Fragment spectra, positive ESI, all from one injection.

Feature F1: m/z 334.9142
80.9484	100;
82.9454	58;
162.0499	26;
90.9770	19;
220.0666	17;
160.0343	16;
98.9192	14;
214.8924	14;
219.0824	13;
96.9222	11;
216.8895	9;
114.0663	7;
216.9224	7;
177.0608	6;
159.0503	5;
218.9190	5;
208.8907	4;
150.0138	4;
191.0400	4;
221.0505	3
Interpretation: Reads as inorganic or metal-containing ion. A better scan would help confirm this. (p = 0.78). Observed at 0.2 min.

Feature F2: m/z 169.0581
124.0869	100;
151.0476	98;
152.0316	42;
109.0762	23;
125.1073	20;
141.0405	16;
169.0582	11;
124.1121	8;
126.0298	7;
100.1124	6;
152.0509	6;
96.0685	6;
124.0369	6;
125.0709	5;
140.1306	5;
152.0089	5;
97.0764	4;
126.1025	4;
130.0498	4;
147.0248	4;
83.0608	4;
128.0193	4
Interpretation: Composition C5H10N2NaO3+; not identified further. (p = 1.00). Observed at 0.3 min.
Peaks:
124.0369 C4H7NNaO2+ (CH3NO lost)
130.0498 C5H8NO3+ (H2NNa lost)
151.0476 C5H8N2NaO2+ (H2O lost)
152.0316 C5H7NNaO3+ (NH3 lost)
169.0582 precursor

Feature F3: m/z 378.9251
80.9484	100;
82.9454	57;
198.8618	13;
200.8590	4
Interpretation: Reads as inorganic or metal-containing ion. (p = 0.80). Observed at 0.3 min.

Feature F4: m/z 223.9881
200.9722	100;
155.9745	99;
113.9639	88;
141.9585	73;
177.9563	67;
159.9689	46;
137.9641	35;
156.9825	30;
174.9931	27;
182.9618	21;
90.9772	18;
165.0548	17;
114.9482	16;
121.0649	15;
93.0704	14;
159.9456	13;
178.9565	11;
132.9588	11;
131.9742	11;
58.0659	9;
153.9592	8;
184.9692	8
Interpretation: Reads as inorganic or metal-containing ion. (p = 0.80). Observed at 0.1 min.

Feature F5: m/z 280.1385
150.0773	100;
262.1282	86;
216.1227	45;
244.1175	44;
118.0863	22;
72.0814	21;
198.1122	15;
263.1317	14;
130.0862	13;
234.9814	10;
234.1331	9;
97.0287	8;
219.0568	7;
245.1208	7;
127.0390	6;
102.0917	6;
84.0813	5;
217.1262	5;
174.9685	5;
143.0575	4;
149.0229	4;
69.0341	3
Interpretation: Ion C11H22NO7+, likely [M+H]+ of C11H21NO7; structure open. Class: Carboxylic acids and derivatives. (p = 0.95). Observed at 0.3 min.
Peaks:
72.0814 C4H10N+
84.0813 C5H10N+ (C6H12O7 lost)
97.0287 C5H5O2+ (C6H17NO5 lost)
102.0917 C5H12NO+ (C6H10O6 lost)
118.0863 C5H12NO2+ (C6H10O5 lost)
127.0390 C6H7O3+ (C5H15NO4 lost)
130.0862 C6H12NO2+ (C5H10O5 lost)
198.1122 C10H16NO3+ (CH6O4 lost)
216.1227 C10H18NO4+ (CH2O2 + H2O lost)
234.1331 C10H20NO5+ (CH2O2 lost)
244.1175 C11H18NO5+ (2 H2O lost)
262.1282 C11H20NO6+ (H2O lost)
Ranked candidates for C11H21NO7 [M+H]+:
12% N-(1-Deoxy-1-fructosyl)valine, CC(C)C(NCC1(O)OC(CO)C(O)C1O)C(=O)O
10% N-(1-deoxy-fructopyranos-1-yl)-valine betaine, CC(C)C(NCC1(O)OCC(O)C(O)C1O)C(=O)O
7% CC(C)C(NCC(=O)C(O)C(O)C(O)CO)C(=O)O
71% other

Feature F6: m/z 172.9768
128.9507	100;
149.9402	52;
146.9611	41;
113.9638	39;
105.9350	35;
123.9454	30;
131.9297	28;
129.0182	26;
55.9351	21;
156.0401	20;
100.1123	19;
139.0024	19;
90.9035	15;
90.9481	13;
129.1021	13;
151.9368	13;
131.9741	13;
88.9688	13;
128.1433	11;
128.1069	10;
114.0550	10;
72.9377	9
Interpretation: Reads as inorganic or metal-containing ion. (p = 0.80). Observed at 0.3 min.

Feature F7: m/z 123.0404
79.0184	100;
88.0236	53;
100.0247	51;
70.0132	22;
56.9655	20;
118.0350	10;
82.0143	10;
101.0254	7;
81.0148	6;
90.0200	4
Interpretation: Reads as magnesium adduct ion (MgC4H7N2O+). A better scan would help confirm this. (p = 0.85). Observed at 0.2 min.

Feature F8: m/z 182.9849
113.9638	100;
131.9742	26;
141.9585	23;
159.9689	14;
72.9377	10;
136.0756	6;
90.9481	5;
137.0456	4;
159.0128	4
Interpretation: Reads as inorganic or metal-containing ion. (p = 0.80). Observed at 0.3 min.

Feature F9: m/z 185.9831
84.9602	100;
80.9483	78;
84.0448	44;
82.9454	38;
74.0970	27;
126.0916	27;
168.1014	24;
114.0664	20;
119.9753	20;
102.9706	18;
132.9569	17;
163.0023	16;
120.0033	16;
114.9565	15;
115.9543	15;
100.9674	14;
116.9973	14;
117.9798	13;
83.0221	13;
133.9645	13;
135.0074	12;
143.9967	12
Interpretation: Reads as inorganic or metal-containing ion. (p = 0.80). Observed at 0.2 min.

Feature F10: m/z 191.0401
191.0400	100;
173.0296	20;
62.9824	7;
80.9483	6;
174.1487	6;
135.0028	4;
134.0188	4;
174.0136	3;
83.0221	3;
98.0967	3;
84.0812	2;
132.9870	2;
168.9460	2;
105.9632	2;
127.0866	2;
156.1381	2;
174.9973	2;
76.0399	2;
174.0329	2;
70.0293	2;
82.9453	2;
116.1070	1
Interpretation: Losses from the precursor: NH3 to 174.0136, H2O to 173.0296. Observed at 0.3 min.

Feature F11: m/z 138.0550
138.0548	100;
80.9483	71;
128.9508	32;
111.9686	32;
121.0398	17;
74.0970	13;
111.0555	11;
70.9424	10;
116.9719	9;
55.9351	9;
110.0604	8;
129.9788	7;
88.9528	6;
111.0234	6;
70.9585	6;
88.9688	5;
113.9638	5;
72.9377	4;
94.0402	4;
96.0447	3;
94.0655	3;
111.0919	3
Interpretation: Tentative composition C7H8NO2+. Observed at 0.3 min.

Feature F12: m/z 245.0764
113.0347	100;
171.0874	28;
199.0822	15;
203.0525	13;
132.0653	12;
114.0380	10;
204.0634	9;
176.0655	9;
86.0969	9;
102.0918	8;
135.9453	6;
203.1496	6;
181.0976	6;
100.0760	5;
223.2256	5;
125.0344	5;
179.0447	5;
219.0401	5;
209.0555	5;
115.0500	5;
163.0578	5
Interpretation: Ion C9H13N2O6+, likely [M+H]+ of C9H12N2O6; structure open. (p = 0.76). Observed at 0.3 min.
Peaks:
100.0760 C5H10NO+ (C4H3NO5 lost)
113.0347 C4H5N2O2+ (C5H8O4 lost)
115.0500 C4H7N2O2+ (C5H6O4 lost)
125.0344 C5H5N2O2+ (C4H8O4 lost)
132.0653 C5H10NO3+ (C4H3NO3 lost)
179.0447 C8H7N2O3+ (CH6O3 lost)
209.0555 C9H9N2O4+ (2 H2O lost)

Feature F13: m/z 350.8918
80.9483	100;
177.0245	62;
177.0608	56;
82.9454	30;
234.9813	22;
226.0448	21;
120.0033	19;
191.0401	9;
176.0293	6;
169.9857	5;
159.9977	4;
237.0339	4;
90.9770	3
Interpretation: Reads as inorganic or metal-containing ion. A better scan would help confirm this. (p = 0.78). Observed at 0.2 min.

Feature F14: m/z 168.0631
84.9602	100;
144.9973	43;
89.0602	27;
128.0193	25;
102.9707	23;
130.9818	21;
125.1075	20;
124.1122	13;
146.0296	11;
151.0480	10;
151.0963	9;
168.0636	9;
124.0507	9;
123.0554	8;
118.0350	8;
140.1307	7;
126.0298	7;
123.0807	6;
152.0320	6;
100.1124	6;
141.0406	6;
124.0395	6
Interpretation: Tentative composition C6H11NNaO3+. This ion alone may not settle the call. Much of the strong signal is not assigned to this ion. Observed at 0.4 min.

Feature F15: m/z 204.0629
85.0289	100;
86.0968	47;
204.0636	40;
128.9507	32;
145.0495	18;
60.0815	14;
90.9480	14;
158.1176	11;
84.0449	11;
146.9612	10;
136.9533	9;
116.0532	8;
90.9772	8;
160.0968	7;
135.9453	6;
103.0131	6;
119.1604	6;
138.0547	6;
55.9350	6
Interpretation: Composition C9H11NNaO3+; not identified further. This ion alone may not settle the call. Observed at 0.4 min.

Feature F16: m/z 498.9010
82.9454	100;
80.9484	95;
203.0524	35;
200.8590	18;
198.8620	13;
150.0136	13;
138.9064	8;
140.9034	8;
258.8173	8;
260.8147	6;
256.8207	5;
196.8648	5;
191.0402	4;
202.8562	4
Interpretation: Reads as inorganic or metal-containing ion. (p = 0.80). Observed at 0.3 min.

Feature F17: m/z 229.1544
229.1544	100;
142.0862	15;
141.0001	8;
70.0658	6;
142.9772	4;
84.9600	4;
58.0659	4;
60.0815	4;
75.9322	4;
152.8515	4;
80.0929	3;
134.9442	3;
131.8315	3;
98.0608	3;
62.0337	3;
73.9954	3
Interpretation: Tentative composition C11H21N2O3+. Observed at 0.4 min.

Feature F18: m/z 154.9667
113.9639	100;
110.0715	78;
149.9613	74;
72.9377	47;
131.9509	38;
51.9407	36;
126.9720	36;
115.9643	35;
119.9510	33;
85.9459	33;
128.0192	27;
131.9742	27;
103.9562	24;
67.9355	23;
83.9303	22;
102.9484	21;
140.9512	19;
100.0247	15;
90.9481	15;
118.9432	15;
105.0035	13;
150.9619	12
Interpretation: Reads as inorganic or metal-containing ion. (p = 0.80). Observed at 0.2 min.

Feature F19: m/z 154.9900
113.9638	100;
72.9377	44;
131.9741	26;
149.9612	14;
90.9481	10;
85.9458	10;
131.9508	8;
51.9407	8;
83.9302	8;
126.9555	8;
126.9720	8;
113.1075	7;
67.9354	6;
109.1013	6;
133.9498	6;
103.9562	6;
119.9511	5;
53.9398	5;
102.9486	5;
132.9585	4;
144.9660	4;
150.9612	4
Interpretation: Reads as inorganic or metal-containing ion. (p = 0.80). Observed at 0.1 min.

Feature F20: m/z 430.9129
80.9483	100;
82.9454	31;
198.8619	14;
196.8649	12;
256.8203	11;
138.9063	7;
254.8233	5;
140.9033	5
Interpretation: Reads as inorganic or metal-containing ion. (p = 0.80). Observed at 0.3 min.

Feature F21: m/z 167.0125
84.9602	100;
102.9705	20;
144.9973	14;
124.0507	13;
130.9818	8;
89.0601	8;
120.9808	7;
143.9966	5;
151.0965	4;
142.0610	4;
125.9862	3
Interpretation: Reads as inorganic or metal-containing ion. (p = 0.80). Observed at 0.4 min.

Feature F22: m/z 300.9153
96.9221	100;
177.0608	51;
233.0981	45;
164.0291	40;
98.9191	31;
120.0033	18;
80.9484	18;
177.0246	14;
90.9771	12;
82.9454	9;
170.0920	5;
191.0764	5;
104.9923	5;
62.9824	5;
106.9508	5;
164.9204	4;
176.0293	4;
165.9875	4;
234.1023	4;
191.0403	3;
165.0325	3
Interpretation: Reads as inorganic or metal-containing ion. A better scan would help confirm this. (p = 0.78). Observed at 0.2 min.

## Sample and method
Organism or sample type: Homo sapiens
Mass spectrometer: Q Exactive
Run details: material: blood plasma
Project: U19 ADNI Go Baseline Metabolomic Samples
Keywords: plasma
